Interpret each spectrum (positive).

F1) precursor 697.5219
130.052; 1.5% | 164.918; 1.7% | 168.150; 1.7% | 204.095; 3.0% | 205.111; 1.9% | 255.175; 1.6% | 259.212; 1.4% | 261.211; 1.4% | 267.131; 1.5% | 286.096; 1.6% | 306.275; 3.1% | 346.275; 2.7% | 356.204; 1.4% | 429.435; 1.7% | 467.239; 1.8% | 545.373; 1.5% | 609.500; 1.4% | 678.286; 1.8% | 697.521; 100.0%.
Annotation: Tentatively the lipid PE-Cer 35:1;O2 (C37H75N2O6P, [M+Na]+). This ion alone may not settle the call. It comes off at 7.5 min.
Peak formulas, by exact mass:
255.175 C18H23O+
259.212 C15H28N2Na+
306.275 C18H37NNaO+
697.521 C37H75N2NaO6P+ precursor

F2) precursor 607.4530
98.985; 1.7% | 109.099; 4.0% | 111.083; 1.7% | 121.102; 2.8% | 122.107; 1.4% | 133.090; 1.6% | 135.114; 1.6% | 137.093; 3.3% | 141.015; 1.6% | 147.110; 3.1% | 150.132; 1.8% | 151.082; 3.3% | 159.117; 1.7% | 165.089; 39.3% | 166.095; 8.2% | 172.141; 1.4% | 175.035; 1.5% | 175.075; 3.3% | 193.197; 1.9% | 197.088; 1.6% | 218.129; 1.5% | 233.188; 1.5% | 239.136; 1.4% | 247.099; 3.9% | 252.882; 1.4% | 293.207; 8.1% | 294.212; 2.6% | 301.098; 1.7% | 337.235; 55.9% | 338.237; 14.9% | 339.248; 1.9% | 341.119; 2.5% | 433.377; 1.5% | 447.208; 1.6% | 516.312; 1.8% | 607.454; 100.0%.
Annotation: Ion formula probably C34H64NaO7+. A better scan would help confirm this. It comes off at 7.6 min.
Peak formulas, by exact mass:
137.093 C7H14NaO+
175.075 C11H11O2+
293.207 C16H30NaO3+
607.454 C34H64NaO7+ precursor

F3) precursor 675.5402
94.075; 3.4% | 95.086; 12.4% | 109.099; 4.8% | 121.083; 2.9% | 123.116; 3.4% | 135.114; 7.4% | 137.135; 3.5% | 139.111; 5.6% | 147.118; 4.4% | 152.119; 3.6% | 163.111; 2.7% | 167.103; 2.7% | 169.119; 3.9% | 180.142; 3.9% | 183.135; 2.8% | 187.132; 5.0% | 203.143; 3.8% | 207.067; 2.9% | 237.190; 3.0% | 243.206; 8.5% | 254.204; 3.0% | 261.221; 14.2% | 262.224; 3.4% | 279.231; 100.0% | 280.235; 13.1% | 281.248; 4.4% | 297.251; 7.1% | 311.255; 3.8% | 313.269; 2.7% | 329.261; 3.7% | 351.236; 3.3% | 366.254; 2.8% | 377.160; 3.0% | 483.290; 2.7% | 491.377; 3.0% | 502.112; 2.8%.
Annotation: Tentatively the lipid PE-Cer 35:1;O2 (C37H75N2O6P, [M+H]+). A better scan would help confirm this. It comes off at 7.5 min.
Peak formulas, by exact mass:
95.086 C7H11+
139.111 C9H15O+
147.118 C11H15+
187.132 C10H19O3+
243.206 C13H27N2O2+
261.221 C18H29O+
279.231 C18H31O2+
281.248 C18H33O2+

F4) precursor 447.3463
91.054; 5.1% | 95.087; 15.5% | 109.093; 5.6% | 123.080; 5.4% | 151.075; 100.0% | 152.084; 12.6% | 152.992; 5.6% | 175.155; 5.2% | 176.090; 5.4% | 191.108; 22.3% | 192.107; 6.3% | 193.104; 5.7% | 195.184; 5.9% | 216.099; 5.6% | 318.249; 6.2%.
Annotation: Composition C28H47O4+; not identified further. A better scan would help confirm this. It comes off at 7.2 min.
Peak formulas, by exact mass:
91.054 C7H7+
123.080 C8H11O+
151.075 C9H11O2+
152.084 C9H12O2+•
Possible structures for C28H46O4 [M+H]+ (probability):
13'-Carboxy-gamma-tocopherol, Cc1c(O)cc2c(c1C)OC(C)(CCCC(C)CCCC(C)CCCC(C)C(=O)O)CC2 0.11
something else 0.89

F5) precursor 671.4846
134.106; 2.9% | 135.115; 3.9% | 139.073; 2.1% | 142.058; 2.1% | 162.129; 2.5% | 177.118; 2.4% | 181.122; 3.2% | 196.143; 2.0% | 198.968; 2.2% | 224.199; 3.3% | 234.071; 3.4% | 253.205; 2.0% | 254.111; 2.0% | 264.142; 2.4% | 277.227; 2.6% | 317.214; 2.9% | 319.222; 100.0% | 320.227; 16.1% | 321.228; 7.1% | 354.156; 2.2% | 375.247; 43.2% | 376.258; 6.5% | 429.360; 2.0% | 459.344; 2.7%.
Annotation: Ion formula probably C39H68NaO7+. It comes off at 7.3 min.
Peak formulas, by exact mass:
319.222 C18H32NaO3+
375.247 C21H36NaO4+

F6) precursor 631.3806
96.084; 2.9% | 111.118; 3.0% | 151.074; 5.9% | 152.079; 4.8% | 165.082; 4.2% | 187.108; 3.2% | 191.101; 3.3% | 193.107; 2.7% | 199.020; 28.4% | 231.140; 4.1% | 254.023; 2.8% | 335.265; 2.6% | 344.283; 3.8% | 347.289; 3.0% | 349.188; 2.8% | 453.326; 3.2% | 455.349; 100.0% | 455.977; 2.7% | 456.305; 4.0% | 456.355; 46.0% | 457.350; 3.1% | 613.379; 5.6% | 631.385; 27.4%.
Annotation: C34H56NaO9+; most likely C34H56O9 as [M+Na]+. No structure assigned. It comes off at 7.3 min.
Peak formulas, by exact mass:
151.074 C9H11O2+
199.020 C6H8NaO6+
455.349 C28H48NaO3+
631.385 C34H56NaO9+ precursor

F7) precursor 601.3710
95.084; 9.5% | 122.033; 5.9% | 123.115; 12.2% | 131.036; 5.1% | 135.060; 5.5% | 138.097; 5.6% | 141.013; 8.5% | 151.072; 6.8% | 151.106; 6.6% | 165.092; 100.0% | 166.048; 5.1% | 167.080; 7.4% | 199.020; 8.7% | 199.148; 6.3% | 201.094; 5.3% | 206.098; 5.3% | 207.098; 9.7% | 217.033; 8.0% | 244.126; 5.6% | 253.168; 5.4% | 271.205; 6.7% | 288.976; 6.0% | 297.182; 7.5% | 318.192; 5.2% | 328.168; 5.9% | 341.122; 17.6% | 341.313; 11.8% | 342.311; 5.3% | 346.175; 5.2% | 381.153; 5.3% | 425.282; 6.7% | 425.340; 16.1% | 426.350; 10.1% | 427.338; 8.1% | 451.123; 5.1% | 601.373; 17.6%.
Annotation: Ion formula probably C35H53O8+. A better scan would help confirm this. It comes off at 6.9 min.

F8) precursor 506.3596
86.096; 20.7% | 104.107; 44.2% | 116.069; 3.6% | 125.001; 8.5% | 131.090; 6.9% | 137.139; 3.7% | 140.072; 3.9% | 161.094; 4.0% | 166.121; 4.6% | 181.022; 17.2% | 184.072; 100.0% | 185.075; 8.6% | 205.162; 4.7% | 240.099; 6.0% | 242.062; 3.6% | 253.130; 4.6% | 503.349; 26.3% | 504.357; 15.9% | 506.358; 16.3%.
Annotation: C26H53NO6P+; most likely C26H52NO6P as [M+H]+. No structure assigned. Class: Glycerophospholipids. A better scan would help confirm this. It comes off at 7.0 min.
Peak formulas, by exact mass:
86.096 C5H12N+
104.107 C5H14NO+
166.121 C10H16NO+
184.072 C5H15NO4P+
240.099 C8H19NO5P+
506.358 C26H53NO6P+ precursor

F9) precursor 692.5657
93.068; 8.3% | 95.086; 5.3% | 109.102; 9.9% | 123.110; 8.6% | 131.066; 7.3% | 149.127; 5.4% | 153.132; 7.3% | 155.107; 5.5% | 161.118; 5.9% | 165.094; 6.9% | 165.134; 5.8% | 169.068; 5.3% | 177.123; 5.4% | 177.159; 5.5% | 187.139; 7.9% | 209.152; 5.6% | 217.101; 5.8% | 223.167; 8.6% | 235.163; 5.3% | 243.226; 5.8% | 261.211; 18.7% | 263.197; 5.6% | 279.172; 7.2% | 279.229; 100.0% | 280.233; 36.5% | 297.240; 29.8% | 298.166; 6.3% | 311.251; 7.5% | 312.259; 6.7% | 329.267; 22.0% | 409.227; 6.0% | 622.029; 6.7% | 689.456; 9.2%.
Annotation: Low-mass fragments fit 155.107 C9H15O2+, 149.127 C6H17N2O2+, 95.086 C7H11+. It comes off at 7.5 min.

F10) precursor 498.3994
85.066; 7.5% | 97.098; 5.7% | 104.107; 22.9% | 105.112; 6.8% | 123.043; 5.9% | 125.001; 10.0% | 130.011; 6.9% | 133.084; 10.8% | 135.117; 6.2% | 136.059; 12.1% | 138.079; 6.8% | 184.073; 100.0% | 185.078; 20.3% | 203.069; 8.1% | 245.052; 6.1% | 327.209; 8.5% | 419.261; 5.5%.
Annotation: Low-mass fragments fit 135.117 C10H15+, 104.107 C5H14NO+. Possible markers: 104.107 (choline). It comes off at 7.0 min.

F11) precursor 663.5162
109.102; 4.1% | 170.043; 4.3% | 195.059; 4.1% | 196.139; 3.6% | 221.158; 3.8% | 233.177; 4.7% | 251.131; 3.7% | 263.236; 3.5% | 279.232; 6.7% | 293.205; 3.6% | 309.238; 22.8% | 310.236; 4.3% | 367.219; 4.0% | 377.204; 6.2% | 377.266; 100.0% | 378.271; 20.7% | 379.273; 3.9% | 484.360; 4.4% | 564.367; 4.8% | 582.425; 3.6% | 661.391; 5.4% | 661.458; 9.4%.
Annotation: Ion formula probably C38H72NaO7+. It comes off at 7.8 min.
Peak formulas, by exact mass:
109.102 C8H13+
279.232 C18H31O2+
309.238 C17H34NaO3+
377.266 C21H38NaO4+

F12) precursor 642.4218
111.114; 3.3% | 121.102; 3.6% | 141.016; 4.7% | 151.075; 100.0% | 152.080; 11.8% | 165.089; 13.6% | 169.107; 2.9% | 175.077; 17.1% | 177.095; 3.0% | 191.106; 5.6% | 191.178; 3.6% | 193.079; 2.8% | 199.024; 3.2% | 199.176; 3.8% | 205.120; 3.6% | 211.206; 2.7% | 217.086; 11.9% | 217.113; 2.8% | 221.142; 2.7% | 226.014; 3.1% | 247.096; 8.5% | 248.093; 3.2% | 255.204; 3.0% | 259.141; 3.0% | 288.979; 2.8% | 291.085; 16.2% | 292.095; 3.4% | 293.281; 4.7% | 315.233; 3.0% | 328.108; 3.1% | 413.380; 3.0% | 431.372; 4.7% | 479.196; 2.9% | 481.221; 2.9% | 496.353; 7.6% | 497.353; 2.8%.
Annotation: Ion formula probably C34H60NO10+. A better scan would help confirm this. It comes off at 6.5 min.
Peak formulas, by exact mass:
151.075 C9H11O2+
191.106 C12H15O2+
217.086 C13H13O3+
247.096 C14H15O4+
291.085 C15H15O6+
431.372 C25H51O5+

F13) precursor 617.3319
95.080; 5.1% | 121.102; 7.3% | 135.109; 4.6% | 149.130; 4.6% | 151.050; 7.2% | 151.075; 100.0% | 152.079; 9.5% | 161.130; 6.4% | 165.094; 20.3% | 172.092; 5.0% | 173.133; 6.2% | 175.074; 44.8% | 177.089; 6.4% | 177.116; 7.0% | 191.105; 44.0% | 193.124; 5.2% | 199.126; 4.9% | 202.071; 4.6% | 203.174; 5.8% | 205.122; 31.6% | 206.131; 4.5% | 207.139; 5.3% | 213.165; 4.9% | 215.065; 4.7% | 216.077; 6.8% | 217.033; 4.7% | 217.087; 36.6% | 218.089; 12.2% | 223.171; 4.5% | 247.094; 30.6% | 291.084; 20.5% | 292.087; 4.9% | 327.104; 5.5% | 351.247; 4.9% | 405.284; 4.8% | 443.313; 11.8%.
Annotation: Ion formula probably C34H49O10+. This ion alone may not settle the call. It comes off at 6.7 min.

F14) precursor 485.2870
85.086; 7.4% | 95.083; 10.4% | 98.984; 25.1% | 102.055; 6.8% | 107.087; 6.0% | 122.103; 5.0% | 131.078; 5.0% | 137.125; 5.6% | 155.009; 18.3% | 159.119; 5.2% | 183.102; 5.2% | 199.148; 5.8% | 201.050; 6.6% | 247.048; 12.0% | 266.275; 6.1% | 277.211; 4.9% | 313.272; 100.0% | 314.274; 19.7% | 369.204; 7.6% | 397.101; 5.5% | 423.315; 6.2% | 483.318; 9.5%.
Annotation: Tentatively the lipid LPG 16:0 (C22H45O9P, [M+H]+). A better scan would help confirm this. It comes off at 6.6 min.
Peak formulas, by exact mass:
98.984 H4O4P+
155.009 C3H8O5P+
183.102 C10H15O3+
199.148 C15H19+
313.272 C19H37O3+
369.204 C16H34O7P+

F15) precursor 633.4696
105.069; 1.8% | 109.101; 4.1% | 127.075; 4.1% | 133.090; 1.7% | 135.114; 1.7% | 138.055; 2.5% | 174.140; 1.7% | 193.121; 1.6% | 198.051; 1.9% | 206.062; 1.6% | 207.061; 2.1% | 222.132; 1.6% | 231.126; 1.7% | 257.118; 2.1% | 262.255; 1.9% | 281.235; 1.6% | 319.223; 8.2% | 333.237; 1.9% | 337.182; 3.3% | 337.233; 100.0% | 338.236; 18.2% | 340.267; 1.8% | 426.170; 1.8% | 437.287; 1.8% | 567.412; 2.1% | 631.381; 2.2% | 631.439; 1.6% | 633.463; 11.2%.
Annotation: Ion formula probably C36H66NaO7+. It comes off at 8.0 min.
Peak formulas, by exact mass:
109.101 C8H13+
127.075 C7H11O2+
319.223 C18H32NaO3+
337.233 C18H34NaO4+
633.463 C36H66NaO7+ precursor
Possible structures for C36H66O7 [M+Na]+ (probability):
CCCCCC=CCC(O)C(O)CCCCCCCC(=O)OC(CCCCCCCC(=O)O)C(O)CC=CCCCCC (in silico) 0.06
CCCCCC=CCC(O)C(O)CCCCCCCC(=O)OC(CC=CCCCCC)C(O)CCCCCCCC(=O)O (in silico) 0.03
CCCCCCC(O)CC=CCCCCCCC(O)C(=O)OC(CCCCCCC=CCC(O)CCCCCC)C(=O)O (in silico) 0.03
something else 0.88

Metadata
Sample origin: Mus musculus
Mass spectrometer: maXis
Preparation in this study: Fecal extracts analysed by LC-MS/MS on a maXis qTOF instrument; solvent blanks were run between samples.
Time: 24 hours
Material: feces
Treatment: antibiotics (ampicillin, vancomycin, neomycin, metronidazole) and bile acid gavage
Method: maXis qTOF, LC-MS/MS
Study: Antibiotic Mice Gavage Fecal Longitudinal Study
